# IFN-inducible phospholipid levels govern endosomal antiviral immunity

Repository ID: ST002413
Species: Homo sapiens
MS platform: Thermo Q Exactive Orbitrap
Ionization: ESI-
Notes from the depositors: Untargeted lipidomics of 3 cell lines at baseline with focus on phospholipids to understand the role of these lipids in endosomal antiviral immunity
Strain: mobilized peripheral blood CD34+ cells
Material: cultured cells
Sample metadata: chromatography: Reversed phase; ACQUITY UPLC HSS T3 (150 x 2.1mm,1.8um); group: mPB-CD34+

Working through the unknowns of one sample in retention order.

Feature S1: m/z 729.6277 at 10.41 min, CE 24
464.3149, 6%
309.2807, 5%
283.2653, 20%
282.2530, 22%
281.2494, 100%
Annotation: Formula candidates: C43H85O8- 0.79. Assuming C43H85O8-: fragment formulas: 309.2807 C20H37O2-, 283.2653 C18H35O2-, 281.2494 C18H33O2-. The spectrum may be mixed.

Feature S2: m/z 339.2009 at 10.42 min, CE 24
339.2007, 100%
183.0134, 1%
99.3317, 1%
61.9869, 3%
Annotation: Tentative composition C19H31O3S-. A better scan would help confirm this.

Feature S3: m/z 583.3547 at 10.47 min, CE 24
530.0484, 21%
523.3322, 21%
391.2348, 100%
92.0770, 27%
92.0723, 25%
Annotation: Neutral losses: C2H4O2 to 523.3322.

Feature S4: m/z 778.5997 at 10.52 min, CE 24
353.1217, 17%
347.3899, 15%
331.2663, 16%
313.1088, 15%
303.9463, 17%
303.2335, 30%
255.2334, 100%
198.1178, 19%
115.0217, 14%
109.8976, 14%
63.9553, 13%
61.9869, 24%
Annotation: Tentative composition C42H85NO9P-. Confidence 0.52.
Peaks:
- 255.2334: C16H31O2-
- 303.2335: C20H31O2-

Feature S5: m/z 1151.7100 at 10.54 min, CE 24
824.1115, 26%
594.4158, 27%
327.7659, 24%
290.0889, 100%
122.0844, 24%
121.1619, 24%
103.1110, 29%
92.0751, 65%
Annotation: C57H103N2O21-; most likely C57H104N2O21 as [M-H]-. No structure assigned. Some main peaks are unassigned, so the spectrum may be mixed.

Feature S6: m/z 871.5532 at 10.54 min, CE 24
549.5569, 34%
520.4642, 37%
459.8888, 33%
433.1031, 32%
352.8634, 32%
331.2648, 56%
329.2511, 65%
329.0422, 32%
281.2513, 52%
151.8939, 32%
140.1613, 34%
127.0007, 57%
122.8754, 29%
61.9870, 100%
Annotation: Tentative composition C50H80O10P-. Some main peaks are unassigned, so the spectrum may be mixed.

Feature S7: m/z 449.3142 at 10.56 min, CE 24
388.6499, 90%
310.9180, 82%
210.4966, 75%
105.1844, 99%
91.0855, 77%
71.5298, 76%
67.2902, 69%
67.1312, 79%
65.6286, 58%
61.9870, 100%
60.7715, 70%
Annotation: Tentative composition C23H45O8-. Possibly formed in the source. Some main peaks are unassigned, so the spectrum may be mixed.

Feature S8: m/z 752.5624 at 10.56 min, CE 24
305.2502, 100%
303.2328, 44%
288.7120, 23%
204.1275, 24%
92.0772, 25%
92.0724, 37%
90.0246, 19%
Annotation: Tentative composition C43H79NO7P-. Confidence 0.63.
Peaks:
- 92.0724: C3H10NO2-
- 303.2328: C20H31O2-

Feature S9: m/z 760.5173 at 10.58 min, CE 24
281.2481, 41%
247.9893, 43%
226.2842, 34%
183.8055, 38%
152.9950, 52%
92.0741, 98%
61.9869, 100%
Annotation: Tentative composition C40H75NO10P-.

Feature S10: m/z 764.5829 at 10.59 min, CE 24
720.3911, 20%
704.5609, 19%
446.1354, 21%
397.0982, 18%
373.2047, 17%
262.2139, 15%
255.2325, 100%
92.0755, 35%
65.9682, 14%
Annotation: A weak lead: PC O-31:0, C39H80NO7P, [M+CH3COO]-. A better scan would help confirm this. Confidence 0.67.
Peaks:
- 255.2325: C16H31O2-
- 704.5609: C39H79NO7P- (C2H4O2 lost)

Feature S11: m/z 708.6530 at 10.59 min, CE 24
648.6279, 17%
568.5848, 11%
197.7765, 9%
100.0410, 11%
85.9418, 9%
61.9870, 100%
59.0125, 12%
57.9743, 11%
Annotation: Tentative composition C44H86NO5-. A better scan would help confirm this.

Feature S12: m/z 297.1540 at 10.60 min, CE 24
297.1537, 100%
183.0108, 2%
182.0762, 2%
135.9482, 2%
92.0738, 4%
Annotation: Ion formula C16H25O3S-; adduct and structure open. A better scan would help confirm this.

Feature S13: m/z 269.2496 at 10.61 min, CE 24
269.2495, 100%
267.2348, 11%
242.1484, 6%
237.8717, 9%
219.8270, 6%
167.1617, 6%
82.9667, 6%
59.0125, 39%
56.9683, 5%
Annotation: C17H33O2-; most likely C17H34O2 as [M-H]-. No structure assigned. The spectrum may be mixed.

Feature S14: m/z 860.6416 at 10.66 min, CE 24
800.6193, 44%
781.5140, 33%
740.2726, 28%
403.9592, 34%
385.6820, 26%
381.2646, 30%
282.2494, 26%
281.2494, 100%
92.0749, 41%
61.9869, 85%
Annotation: Tentative composition C47H91NO10P-.

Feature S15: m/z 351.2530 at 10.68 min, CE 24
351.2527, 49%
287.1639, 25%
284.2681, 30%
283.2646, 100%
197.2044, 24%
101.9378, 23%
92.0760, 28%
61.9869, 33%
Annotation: Ion formula C19H36NaO4-; adduct and structure open. This ion alone may not settle the call. Some main peaks are unassigned, so the spectrum may be mixed.

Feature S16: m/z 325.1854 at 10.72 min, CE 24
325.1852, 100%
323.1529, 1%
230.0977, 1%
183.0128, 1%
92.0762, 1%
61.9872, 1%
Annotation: Ion formula C18H29O3S-; adduct and structure open. A better scan would help confirm this.

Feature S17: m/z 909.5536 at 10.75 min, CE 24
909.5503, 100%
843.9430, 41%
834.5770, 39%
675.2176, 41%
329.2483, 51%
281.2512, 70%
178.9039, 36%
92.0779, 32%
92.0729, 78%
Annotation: Tentative composition C49H82O13P-. Some main peaks are unassigned, so the spectrum may be mixed.

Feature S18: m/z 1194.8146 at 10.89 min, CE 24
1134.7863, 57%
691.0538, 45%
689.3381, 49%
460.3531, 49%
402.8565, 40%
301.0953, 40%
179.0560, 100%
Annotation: Tentative composition C62H116NO20-.

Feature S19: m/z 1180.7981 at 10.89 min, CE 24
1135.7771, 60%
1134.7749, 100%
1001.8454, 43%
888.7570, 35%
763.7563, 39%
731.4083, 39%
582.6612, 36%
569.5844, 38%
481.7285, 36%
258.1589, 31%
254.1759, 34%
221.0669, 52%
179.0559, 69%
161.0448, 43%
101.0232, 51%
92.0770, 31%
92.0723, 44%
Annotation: Tentative composition C61H114NO20-.
